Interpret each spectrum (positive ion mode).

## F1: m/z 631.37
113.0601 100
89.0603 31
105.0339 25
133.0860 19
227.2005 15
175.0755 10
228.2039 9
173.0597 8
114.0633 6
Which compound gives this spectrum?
Small ions: 113.0601 C6H9O2+, 89.0603 C4H9O2+. Possible markers: 89.0603 (polyethylene glycol unit). RT 1142 s.

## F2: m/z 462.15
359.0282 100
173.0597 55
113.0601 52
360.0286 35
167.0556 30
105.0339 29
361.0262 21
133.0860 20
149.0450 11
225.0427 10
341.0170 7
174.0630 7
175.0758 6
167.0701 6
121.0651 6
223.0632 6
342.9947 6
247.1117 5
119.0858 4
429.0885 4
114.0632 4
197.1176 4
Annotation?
Likely siloxane background ion. RT 1149 s.

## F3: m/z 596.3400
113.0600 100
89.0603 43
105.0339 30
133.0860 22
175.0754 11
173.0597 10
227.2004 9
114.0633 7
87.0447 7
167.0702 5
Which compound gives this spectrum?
Small ions: 113.0600 C6H9O2+, 89.0603 C4H9O2+, 87.0447 C4H7O2+. Possible markers: 89.0603 (polyethylene glycol unit). RT 1150 s.

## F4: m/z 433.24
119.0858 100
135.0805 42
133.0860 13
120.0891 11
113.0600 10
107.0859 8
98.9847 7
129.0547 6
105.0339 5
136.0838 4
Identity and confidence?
Small ions: 119.0858 C9H11+, 113.0600 C6H9O2+, 107.0859 C8H11+. RT 1138 s.

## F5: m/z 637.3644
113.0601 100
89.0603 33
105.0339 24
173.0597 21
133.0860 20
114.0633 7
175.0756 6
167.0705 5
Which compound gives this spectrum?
Small ions: 113.0601 C6H9O2+, 89.0603 C4H9O2+. Possible markers: 89.0603 (polyethylene glycol unit). RT 1147 s.

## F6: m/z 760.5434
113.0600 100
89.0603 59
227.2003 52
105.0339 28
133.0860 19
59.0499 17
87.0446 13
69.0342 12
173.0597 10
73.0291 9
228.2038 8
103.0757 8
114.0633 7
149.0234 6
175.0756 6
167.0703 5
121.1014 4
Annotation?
Small ions: 113.0600 C6H9O2+, 103.0757 C5H11O2+, 89.0603 C4H9O2+, 87.0446 C4H7O2+, 73.0291 C3H5O2+, 69.0342 C4H5O+, 59.0499 C3H7O+. Possible markers: 89.0603 (polyethylene glycol unit). RT 1155 s.

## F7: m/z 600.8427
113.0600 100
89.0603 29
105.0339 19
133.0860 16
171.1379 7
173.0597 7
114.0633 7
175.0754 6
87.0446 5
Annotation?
Small ions: 113.0600 C6H9O2+, 89.0603 C4H9O2+, 87.0446 C4H7O2+. Possible markers: 89.0603 (polyethylene glycol unit). RT 1148 s.

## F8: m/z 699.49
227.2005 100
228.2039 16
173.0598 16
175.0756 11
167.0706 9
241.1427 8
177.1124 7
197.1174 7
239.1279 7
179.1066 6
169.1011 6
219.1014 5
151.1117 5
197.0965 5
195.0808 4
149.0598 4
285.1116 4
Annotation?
Unassigned. RT 1148 s.

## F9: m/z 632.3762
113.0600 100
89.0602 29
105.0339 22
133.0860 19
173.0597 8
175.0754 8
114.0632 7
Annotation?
Small ions: 113.0600 C6H9O2+, 89.0602 C4H9O2+. Possible markers: 89.0602 (polyethylene glycol unit). RT 1153 s.

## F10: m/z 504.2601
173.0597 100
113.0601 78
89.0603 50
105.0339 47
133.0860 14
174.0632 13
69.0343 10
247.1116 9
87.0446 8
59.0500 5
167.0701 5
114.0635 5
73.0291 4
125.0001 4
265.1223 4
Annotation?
Small ions: 113.0601 C6H9O2+, 89.0603 C4H9O2+, 87.0446 C4H7O2+, 69.0343 C4H5O+, 59.0500 C3H7O+. Possible markers: 89.0603 (polyethylene glycol unit). RT 1135 s.

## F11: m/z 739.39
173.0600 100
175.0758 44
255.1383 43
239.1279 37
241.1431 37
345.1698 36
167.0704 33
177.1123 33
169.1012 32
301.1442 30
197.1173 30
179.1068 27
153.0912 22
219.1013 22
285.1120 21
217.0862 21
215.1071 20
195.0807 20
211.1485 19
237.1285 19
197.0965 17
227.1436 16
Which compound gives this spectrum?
Small ions: 169.1012 C13H13+. RT 1153 s.

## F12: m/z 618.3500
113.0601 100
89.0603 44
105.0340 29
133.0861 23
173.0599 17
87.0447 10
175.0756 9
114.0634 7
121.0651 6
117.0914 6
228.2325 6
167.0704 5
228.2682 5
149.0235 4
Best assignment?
Small ions: 121.0651 C8H9O+, 117.0914 C6H13O2+, 113.0601 C6H9O2+, 89.0603 C4H9O2+, 87.0447 C4H7O2+. Possible markers: 89.0603 (polyethylene glycol unit). RT 1151 s.

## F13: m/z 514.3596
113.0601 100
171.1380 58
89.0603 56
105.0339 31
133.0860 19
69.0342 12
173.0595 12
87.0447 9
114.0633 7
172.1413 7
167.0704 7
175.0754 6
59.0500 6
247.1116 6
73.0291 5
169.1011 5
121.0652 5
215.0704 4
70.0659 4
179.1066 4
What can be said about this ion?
Small ions: 113.0601 C6H9O2+, 89.0603 C4H9O2+, 87.0447 C4H7O2+, 73.0291 C3H5O2+, 69.0342 C4H5O+, 59.0500 C3H7O+. Possible markers: 89.0603 (polyethylene glycol unit). RT 1135 s.

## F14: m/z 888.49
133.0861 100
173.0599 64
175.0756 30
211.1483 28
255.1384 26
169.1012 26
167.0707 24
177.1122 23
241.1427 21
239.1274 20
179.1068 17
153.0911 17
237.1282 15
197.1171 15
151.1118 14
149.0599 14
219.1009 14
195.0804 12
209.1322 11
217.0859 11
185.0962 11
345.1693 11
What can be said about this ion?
Small ions: 169.1012 C13H13+. RT 1150 s.

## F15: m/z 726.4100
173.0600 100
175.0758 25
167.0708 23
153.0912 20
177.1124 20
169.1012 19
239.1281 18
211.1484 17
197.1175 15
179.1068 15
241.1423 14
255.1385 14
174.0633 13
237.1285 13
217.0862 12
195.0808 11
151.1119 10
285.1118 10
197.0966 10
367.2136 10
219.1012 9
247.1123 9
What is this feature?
Unknown. RT 1135 s.

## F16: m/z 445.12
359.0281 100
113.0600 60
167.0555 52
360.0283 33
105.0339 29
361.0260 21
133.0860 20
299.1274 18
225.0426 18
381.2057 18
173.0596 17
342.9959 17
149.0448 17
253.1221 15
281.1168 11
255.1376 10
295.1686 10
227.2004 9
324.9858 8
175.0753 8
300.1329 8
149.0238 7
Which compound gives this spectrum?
Likely siloxane background ion. RT 1156 s.

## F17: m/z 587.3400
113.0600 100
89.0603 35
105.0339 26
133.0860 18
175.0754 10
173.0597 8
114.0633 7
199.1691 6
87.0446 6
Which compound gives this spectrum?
Small ions: 113.0600 C6H9O2+, 89.0603 C4H9O2+, 87.0446 C4H7O2+. Possible markers: 89.0603 (polyethylene glycol unit). RT 1156 s.

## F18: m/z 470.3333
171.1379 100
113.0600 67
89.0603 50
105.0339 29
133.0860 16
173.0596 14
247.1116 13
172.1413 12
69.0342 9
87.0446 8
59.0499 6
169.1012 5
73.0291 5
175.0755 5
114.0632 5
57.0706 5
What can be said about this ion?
Small ions: 113.0600 C6H9O2+, 89.0603 C4H9O2+, 87.0446 C4H7O2+, 73.0291 C3H5O2+, 69.0342 C4H5O+, 59.0499 C3H7O+. Possible markers: 89.0603 (polyethylene glycol unit). RT 1140 s.

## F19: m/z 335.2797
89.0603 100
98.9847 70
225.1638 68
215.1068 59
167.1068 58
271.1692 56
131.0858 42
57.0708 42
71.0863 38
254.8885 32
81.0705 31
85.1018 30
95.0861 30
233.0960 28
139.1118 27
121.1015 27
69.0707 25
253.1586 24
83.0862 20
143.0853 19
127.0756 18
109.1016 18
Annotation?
Small ions: 131.0858 C10H11+, 121.1015 C9H13+, 109.1016 C8H13+, 95.0861 C7H11+, 89.0603 C4H9O2+, 85.1018 C6H13+, 83.0862 C6H11+, 81.0705 C6H9+, 71.0863 C5H11+, 69.0707 C5H9+, 57.0708 C4H9+. Possible markers: 89.0603 (polyethylene glycol unit). RT 1148 s.

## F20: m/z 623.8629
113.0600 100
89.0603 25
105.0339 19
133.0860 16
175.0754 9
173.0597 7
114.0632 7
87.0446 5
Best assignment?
Small ions: 113.0600 C6H9O2+, 89.0603 C4H9O2+. Possible markers: 89.0603 (polyethylene glycol unit). RT 1152 s.

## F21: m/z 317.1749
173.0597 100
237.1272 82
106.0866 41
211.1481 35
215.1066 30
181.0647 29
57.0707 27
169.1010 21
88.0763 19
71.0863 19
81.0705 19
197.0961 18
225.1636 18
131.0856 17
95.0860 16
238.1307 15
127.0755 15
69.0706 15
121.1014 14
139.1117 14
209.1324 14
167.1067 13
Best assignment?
Small ions: 131.0856 C10H11+, 121.1014 C9H13+, 106.0866 C4H12NO2+, 95.0860 C7H11+, 88.0763 C4H10NO+, 81.0705 C6H9+, 71.0863 C5H11+, 69.0706 C5H9+, 57.0707 C4H9+. RT 1156 s.

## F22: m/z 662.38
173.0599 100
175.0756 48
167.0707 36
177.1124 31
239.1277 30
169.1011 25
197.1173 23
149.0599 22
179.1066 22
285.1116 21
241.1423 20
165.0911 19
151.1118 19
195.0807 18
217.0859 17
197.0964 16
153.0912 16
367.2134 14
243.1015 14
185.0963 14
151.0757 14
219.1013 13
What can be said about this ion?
Unassigned. RT 1152 s.

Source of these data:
Sample origin: Theonella swinhoei
MS platform: Q Exactive
Preparation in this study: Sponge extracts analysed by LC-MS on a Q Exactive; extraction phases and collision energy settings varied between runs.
Title: Theonella swinhoei (white chemotype)
Repository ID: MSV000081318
